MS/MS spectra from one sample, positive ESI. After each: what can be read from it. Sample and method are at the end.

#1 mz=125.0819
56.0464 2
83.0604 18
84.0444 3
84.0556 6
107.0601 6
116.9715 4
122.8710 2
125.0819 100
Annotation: Best ion formula, uncertain: C5H9N4+. Elutes at 11.2 min.
Peaks:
- 83.0604 = C4H7N2+ loss of CH2N2
- 84.0556 = C3H6N3+ loss of C2H3N
- 125.0819 = precursor

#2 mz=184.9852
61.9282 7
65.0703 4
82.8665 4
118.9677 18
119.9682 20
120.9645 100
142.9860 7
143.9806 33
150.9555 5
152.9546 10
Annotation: Likely inorganic or metal-containing ion. Elutes at 11.3 min.

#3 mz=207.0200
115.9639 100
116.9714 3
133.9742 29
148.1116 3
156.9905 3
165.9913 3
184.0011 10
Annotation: Likely inorganic or metal-containing ion. A better scan would help confirm this. Elutes at 11.4 min.

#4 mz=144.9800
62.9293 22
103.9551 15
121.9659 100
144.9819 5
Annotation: Likely inorganic or metal-containing ion. A better scan would help confirm this. Elutes at 11.4 min.

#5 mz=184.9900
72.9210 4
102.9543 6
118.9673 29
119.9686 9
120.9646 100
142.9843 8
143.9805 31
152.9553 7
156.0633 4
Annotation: Likely inorganic or metal-containing ion. Elutes at 11.5 min.

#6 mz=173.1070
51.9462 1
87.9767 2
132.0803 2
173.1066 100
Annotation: Best ion formula, uncertain: C11H13N2+. Elutes at 11.5 min.

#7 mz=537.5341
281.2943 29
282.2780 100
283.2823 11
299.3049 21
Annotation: Tentatively N-[2-(hexadecanoylamino)ethyl]hexadecanamide, CCCCCCCCCCCCCCCC(=O)NCCNC(=O)CCCCCCCCCCCCCCC or a related isomer (C34H68N2O2, [M+H]+). Likely class: Fatty Acyls. Elutes at 11.5 min.
Peaks:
- 281.2943 = C18H37N2+
- 282.2780 = C18H36NO+
- 299.3049 = C18H39N2O+
Chance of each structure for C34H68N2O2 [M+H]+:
- N-[2-(hexadecanoylamino)ethyl]hexadecanamide, CCCCCCCCCCCCCCCC(=O)NCCNC(=O)CCCCCCCCCCCCCCC (0.68)
- something else (0.32)

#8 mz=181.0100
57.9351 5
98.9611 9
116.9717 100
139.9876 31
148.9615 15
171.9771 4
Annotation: Likely inorganic or metal-containing ion. Elutes at 11.5 min.

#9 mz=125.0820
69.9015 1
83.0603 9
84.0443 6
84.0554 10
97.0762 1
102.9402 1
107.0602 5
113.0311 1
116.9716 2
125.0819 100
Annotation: Best ion formula, uncertain: C5H9N4+. Elutes at 11.6 min.
Peaks:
- 83.0603 = C4H7N2+ loss of CH2N2
- 84.0554 = C3H6N3+ loss of C2H3N
- 125.0819 = precursor

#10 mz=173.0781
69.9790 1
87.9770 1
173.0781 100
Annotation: Likely inorganic or metal-containing ion. A better scan would help confirm this. Elutes at 11.7 min.

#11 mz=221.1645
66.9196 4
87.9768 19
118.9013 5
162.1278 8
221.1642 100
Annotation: The ion is C13H21N2O+. A better scan would help confirm this. Elutes at 11.7 min.

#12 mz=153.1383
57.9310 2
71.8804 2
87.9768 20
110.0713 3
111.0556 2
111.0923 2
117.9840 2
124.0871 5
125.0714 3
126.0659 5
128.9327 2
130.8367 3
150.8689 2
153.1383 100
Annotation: Best ion formula, uncertain: C9H17N2+. A better scan would help confirm this. Elutes at 11.7 min.

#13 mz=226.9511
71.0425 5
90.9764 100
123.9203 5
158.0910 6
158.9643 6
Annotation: Likely inorganic or metal-containing ion. Elutes at 11.7 min.

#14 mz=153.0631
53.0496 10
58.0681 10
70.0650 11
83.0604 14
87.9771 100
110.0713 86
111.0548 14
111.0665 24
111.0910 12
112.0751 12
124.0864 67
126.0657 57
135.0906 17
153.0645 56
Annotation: By mass alone: 111.0665 C4H7N4+, 111.0548 C5H7N2O+, 83.0604 C4H7N2+, 70.0650 C4H8N+. Elutes at 11.7 min.

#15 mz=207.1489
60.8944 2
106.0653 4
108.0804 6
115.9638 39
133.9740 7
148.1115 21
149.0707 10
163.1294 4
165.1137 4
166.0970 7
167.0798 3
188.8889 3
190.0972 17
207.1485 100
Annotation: Best ion formula, uncertain: C12H19N2O+. A better scan would help confirm this. Elutes at 11.7 min.

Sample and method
Species: Rattus
MS platform: Q Exactive
Preparation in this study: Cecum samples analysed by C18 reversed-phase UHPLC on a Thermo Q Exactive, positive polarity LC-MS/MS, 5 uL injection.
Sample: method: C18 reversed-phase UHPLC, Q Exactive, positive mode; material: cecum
Title: SEED - Rat Cecum
Accession: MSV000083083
